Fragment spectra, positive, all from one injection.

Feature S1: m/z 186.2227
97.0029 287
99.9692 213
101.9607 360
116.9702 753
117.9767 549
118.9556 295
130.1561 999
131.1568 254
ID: Ion formula probably C12H28N+. Much of the strong signal is not assigned to this ion. It comes off at 34.5 min.

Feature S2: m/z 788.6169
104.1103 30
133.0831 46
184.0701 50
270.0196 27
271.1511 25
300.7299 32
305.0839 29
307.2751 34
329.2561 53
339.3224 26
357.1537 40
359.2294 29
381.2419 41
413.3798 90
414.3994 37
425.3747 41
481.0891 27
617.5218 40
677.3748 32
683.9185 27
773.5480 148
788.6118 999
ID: Ion formula probably C44H87NO8P+. It comes off at 26.9 min.

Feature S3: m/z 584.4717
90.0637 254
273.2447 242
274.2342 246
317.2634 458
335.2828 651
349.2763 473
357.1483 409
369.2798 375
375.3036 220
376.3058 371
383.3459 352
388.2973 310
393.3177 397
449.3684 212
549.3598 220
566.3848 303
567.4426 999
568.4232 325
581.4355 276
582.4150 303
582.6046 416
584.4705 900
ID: Neutral losses: NH3 to 567.4426. Ranked ion formulas (unconfirmed): C37H62NO4+ 0.21. It comes off at 28.7 min.

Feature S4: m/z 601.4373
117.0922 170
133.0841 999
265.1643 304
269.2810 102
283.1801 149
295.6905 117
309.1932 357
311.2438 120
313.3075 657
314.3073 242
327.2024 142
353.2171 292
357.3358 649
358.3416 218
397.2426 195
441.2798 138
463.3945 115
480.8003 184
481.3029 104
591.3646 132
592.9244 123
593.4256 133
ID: Low-mass fragments fit 117.0922 C6H13O2+. It comes off at 32.0 min.

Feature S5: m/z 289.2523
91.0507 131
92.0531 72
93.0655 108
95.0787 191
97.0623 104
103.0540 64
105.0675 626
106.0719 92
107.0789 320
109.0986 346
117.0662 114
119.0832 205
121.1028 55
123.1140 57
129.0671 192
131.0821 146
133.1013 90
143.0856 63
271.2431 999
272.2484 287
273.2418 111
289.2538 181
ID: C20H33O+; most likely C20H32O as [M+H]+. No structure assigned. It comes off at 28.1 min.

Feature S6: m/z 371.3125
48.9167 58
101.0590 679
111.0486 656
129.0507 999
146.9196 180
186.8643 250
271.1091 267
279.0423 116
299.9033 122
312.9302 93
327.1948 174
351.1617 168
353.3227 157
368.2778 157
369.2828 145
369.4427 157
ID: Ion formula probably C22H43O4+. This spectrum alone may not be enough to confirm it. Much of the strong signal is not assigned to this ion. It comes off at 33.3 min.

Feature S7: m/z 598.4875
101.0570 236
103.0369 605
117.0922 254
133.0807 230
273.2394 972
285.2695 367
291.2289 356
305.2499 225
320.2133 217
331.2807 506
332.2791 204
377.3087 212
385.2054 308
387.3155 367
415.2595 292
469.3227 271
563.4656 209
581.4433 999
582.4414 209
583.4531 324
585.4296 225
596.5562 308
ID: Low-mass fragments fit 117.0922 C6H13O2+, 103.0369 C4H7O3+. It comes off at 30.0 min.

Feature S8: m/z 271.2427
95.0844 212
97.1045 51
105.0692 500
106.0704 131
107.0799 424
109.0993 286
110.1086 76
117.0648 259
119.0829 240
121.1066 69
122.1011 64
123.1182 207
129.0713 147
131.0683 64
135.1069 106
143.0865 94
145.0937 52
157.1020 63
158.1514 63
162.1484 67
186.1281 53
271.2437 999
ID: Ion formula probably C20H31+. It comes off at 28.1 min.

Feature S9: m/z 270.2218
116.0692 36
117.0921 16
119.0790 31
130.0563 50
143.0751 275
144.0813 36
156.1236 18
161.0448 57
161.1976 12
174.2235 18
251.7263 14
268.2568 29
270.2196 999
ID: Low-mass fragments fit 117.0921 C6H13O2+. It comes off at 28.3 min.

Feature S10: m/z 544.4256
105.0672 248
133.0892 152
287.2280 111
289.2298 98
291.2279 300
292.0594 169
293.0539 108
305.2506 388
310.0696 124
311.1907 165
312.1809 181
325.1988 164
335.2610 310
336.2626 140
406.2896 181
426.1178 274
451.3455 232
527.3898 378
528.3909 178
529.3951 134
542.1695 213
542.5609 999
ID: Ion formula probably C30H58NO7+. This scan alone may not settle the call. It comes off at 29.3 min.

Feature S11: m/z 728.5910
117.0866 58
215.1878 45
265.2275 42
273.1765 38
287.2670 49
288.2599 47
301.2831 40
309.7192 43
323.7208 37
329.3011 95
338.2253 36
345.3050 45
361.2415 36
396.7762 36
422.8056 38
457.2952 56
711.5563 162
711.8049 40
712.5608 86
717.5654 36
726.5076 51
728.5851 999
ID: Neutral losses: NH3 to 711.5563. It comes off at 33.6 min.

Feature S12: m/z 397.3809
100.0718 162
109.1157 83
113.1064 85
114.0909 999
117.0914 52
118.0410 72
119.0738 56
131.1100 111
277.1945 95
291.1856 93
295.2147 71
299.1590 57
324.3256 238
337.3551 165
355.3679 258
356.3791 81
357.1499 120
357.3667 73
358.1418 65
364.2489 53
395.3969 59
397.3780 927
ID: Neutral losses: C2H2O to 355.3679, C2H4O2 to 337.3551. Low-mass fragments fit 113.1064 C6H13N2+. Ranked ion formulas (unconfirmed): C24H49N2O2+ 0.15. It comes off at 31.3 min.

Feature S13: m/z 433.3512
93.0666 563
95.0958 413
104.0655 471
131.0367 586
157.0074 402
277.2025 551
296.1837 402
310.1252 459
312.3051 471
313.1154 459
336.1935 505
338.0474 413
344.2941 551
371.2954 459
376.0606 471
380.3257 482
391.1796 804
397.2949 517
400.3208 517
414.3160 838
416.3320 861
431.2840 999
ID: Ion formula probably C24H49O6+. This ion alone may not settle the call. It comes off at 27.0 min.

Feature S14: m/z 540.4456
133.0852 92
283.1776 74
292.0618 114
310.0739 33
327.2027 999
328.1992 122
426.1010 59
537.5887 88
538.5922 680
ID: [M+NH4]+ of C28H58O8; a weak lead is CCCCCCCCCCCCCCOCCOCCOCCOCCOCCOCCOCCO or something close to it. Confidence 0.68. It comes off at 29.9 min.
Ranked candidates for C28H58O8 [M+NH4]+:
CCCCCCCCCCCCCCOCCOCCOCCOCCOCCOCCOCCO 0.68
none of these 0.32
Peak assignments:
327.2027 C14H31O8+

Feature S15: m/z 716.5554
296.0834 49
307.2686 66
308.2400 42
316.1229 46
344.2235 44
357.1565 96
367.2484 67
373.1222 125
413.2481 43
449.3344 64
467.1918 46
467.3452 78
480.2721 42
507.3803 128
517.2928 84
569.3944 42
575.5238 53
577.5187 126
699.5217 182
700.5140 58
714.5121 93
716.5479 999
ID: Neutral losses: NH3 to 699.5217. It comes off at 28.0 min.

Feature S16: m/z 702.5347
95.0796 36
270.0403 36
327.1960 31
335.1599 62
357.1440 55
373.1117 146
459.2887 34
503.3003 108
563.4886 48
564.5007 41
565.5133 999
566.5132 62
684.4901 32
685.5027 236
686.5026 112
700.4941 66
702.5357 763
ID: Neutral losses: NH3 to 685.5027. Ranked ion formulas (unconfirmed): C42H72NO7+ 0.12. It comes off at 28.5 min.

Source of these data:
Species: Bacillus subtilis
Instrument: micrOTOF-Q II
This injection: medium: A1 liquid medium; material: bacterial culture extract; insecticidal activity class: A; method: C18 reverse phase, ESI positive, micrOTOF-Q II; extract: ethyl acetate
Dataset: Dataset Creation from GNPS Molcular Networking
Keywords: Marine, Bacteria
